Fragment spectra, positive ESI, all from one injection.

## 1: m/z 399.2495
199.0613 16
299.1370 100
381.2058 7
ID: Composition C18H40O7P+; not identified further. A better scan would help confirm this. Some main peaks are unassigned, so the spectrum may be mixed. tR 2020 s.

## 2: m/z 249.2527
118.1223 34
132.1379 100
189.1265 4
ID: By mass alone: 132.1379 C7H18NO+, 118.1223 C6H16NO+. tR 2022 s.

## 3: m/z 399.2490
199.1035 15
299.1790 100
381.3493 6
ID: Composition C18H40O7P+; not identified further. A better scan would help confirm this. tR 2030 s.

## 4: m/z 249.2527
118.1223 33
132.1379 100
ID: By mass alone: 132.1379 C7H18NO+, 118.1223 C6H16NO+. tR 2032 s.

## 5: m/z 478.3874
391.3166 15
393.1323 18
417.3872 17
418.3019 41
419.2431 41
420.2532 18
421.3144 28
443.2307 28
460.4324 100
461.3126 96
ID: Ion formula probably C29H52NO4+. tR 2035 s.

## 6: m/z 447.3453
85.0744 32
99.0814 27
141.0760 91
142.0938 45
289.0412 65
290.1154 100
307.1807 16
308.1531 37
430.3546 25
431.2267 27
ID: Ion formula probably C28H47O4+. A better scan would help confirm this. Some main peaks are unassigned, so the spectrum may be mixed. tR 2038 s.

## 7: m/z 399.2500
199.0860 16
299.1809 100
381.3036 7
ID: Composition C18H40O7P+; not identified further. A better scan would help confirm this. Some main peaks are unassigned, so the spectrum may be mixed. tR 2042 s.

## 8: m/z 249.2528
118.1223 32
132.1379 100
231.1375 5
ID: By mass alone: 132.1379 C7H18NO+, 118.1223 C6H16NO+. tR 2044 s.

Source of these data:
Organism: Homo sapiens
Acquired on: LTQ Velos ETD
Run details: method: LC-MS/MS lipidomics, positive mode; material: blood plasma
Study: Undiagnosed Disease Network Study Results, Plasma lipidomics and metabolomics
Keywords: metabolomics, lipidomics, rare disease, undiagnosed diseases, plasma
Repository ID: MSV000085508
